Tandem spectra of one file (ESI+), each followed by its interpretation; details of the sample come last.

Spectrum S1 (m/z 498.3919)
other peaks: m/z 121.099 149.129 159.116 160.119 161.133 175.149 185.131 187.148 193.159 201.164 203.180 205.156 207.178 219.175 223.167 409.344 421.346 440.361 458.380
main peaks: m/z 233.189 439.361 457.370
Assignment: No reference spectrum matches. No confident formula. Low-mass fragments fit 159.116 C12H15+. tR 383 s.

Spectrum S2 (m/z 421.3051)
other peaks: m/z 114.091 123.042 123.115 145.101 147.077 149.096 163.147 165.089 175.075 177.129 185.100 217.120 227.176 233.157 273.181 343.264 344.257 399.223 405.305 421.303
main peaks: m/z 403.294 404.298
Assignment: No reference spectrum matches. Tentative formulas, best first: C24H41N2O4+, score 0.92. Top candidate: [M+H]+ of C24H40N2O4. Assuming C24H41N2O4+: assigned ions: 403.294 C24H39N2O3+, 344.257 C22H34NO2+, 273.181 C13H25N2O4+, 175.075 C11H11O2+, 163.147 C12H19+, 145.101 C11H13+, 114.091 C6H12NO+. Precursor loses H2O to 403.294. tR 369 s.

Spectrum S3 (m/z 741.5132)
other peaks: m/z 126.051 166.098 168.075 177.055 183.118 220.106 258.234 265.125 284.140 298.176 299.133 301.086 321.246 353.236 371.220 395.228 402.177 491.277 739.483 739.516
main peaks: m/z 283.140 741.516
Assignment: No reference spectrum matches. No confident formula. tR 346 s.

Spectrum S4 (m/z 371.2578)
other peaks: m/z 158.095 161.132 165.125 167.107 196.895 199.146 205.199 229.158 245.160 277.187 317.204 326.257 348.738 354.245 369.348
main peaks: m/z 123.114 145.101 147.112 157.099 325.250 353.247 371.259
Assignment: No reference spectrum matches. No confident formula. Precursor loses H2O to 353.247, CH2O2 to 325.250. Low-mass fragments fit 167.107 C10H15O2+, 161.132 C12H17+, 147.112 C6H15N2O2+, 145.101 C11H13+. tR 379 s.

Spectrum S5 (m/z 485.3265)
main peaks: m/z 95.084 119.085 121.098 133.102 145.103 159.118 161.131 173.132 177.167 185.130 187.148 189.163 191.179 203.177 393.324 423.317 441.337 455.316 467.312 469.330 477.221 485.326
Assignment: Ion formula C30H45O5+; adduct and structure open. tR 334 s.

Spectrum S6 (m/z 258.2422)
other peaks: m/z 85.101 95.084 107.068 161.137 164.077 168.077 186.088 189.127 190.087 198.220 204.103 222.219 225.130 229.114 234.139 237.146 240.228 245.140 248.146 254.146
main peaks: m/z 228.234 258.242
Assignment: Ion formula C15H32NO2+; adduct and structure open. tR 354 s.

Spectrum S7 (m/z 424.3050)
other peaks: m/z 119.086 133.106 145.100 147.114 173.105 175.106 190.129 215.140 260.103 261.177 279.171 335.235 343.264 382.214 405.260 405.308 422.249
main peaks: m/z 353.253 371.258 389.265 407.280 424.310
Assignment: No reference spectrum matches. No confident formula. Low-mass fragments fit 145.100 C11H13+. tR 329 s.

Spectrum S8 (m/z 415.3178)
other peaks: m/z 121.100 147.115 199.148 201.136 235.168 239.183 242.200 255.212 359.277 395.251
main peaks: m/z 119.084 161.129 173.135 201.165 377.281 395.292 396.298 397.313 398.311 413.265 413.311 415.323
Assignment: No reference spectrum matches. No confident formula. Low-mass fragments fit 121.100 C9H13+. tR 377 s.

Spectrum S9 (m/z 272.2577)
other peaks: m/z 96.040 122.075 128.063 131.931 146.107 154.076 157.033 170.192 183.173 184.173 189.124 224.231 225.234 226.221 231.080 236.238 238.229 254.288 255.246 258.096 272.256 [C16H34NO2+ precursor]
main peaks: m/z 254.248 [C16H32NO+ (H2O lost)]
Assignment: Best ion formula, uncertain: C16H34NO2+. A better scan would help confirm this. tR 360 s.

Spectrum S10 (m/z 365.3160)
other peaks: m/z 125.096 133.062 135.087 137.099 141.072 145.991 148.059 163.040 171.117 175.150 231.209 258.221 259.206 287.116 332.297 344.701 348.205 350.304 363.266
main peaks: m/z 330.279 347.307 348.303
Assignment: Best ion formula, uncertain: C22H41N2O2+. tR 332 s.

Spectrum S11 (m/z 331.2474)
other peaks: m/z 121.100 [C9H13+] 131.085 [C10H11+] 133.101 [C10H13+] 171.125 175.147 [C13H19+] 211.099 213.165 259.141 267.195 [C16H27O3+ (C2H8O2 lost)] 267.226 277.219 285.211 293.140 295.182 296.227 319.146
main peaks: m/z 135.116 [C10H15+] 149.059 [C9H9O2+] 231.174 [C16H23O+] 249.180 250.193 [C16H26O2+•] 295.226 [C18H31O3+ (2 H2O lost)]
Assignment: Best ion formula, uncertain: C18H35O5+. Likely class: Fatty Acyls. tR 382 s.

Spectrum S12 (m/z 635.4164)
other peaks: m/z 111.081 [C7H11O+] 133.102 161.132 [C12H17+] 164.150 189.160 201.161 203.182 215.180 221.144 221.191 222.147 233.187 247.162 405.356 [C23H49O5+] 424.369 [C30H48O+•] 442.378 [C30H50O2+•] 617.403 [C36H57O8+ (H2O lost)] 633.401
main peaks: m/z 141.017 [C6H5O4+] 423.361 [C30H47O+] 441.372 [C30H49O2+] 599.394 [C36H55O7+ (2 H2O lost)]
Assignment: Best ion formula, uncertain: C36H59O9+. tR 382 s.

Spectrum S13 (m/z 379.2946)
other peaks: m/z 79.056 91.054 [C7H7+] 119.082 [C4H11N2O2+] 143.079 147.081 150.091 [C9H12NO+] 185.099 189.127 [C13H17O+] 201.159 [C10H21N2O2+] 203.180 204.181 245.193 249.147 [C15H21O3+] 277.203 [C17H27NO2+•] 282.017 333.121 344.279 361.221 377.230
main peaks: m/z 255.174 361.283 [C22H37N2O2+ (H2O lost)] 362.282
Assignment: Best ion formula, uncertain: C22H39N2O3+. tR 359 s.

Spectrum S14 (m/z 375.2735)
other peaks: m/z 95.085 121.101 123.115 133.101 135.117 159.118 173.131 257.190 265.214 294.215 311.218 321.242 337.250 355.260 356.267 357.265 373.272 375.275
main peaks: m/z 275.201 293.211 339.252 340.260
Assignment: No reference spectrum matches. No confident formula. Precursor loses 2 H2O to 339.252. Low-mass fragments fit 135.117 C10H15+, 133.101 C10H13+, 121.101 C9H13+, 95.085 C7H11+. tR 361 s.

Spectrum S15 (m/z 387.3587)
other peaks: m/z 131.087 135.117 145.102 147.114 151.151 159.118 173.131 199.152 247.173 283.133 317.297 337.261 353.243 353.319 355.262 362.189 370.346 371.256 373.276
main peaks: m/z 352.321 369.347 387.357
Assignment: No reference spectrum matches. No confident formula. Precursor loses H2O to 369.347, H2O + NH3 to 352.321. Low-mass fragments fit 173.131 C13H17+, 135.117 C10H15+. tR 360 s.

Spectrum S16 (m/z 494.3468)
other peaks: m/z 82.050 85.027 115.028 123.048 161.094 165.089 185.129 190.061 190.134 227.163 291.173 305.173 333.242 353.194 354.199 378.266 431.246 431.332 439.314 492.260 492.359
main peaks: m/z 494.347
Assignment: Best ion formula, uncertain: C28H48NO6+. tR 364 s.

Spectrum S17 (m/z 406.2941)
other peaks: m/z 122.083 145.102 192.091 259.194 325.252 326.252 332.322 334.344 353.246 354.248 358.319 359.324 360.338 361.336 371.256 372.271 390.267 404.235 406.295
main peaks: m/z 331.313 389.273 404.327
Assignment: Best ion formula, uncertain: C24H40NO4+. Some main peaks are unassigned, so the spectrum may be mixed. tR 379 s.

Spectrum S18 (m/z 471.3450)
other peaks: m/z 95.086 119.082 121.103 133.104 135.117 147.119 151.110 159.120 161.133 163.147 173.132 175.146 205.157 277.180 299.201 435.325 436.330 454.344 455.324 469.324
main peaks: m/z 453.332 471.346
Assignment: Ion formula C30H47O4+; adduct and structure open. tR 352 s.

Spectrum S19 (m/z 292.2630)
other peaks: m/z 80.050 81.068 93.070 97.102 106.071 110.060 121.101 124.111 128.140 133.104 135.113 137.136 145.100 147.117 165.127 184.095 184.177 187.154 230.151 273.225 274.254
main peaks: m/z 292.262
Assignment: Best ion formula, uncertain: C19H34NO+. tR 390 s.

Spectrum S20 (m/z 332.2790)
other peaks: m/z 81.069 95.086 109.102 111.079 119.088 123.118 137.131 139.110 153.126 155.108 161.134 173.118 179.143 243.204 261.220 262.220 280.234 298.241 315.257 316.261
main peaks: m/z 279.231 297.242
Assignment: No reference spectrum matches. Tentative formulas, best first: C18H38NO4+, score 0.70. Assuming C18H38NO4+: fragments: 297.242 C18H33O3+, 279.231 C18H31O2+, 261.220 C18H29O+, 179.143 C12H19O+, 153.126 C10H17O+, 139.110 C9H15O+, 137.131 C10H17+, 111.079 C7H11O+, 95.086 C7H11+, 81.069 C6H9+. Precursor loses H2O + NH3 to 297.242. tR 366 s.

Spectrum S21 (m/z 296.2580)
other peaks: m/z 81.069 [C6H9+] 82.066 [C5H8N+] 85.028 109.099 121.101 [C9H13+] 123.115 [C9H15+] 125.033 129.051 130.075 165.057 177.163 [C13H21+] 213.056 238.121 239.127 241.201 248.240 260.230 277.214 279.252 280.254 296.256 [C18H34NO2+ precursor]
main peaks: m/z 278.247 [C18H32NO+ (H2O lost)]
Assignment: Likely formula C18H33NO2 ([M+H]+, ion C18H34NO2+). tR 376 s.

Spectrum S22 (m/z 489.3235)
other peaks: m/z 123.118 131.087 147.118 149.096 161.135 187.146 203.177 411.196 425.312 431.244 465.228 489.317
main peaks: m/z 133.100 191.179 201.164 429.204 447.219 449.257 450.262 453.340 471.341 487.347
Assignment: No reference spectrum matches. No confident formula. Low-mass fragments fit 149.096 C10H13O+. tR 348 s.

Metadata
Species: Mus musculus
MS platform: Bruker impact HD (Q-TOF)
Preparation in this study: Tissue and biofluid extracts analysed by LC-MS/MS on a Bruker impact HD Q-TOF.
Time: embryonic day 17.5
Study: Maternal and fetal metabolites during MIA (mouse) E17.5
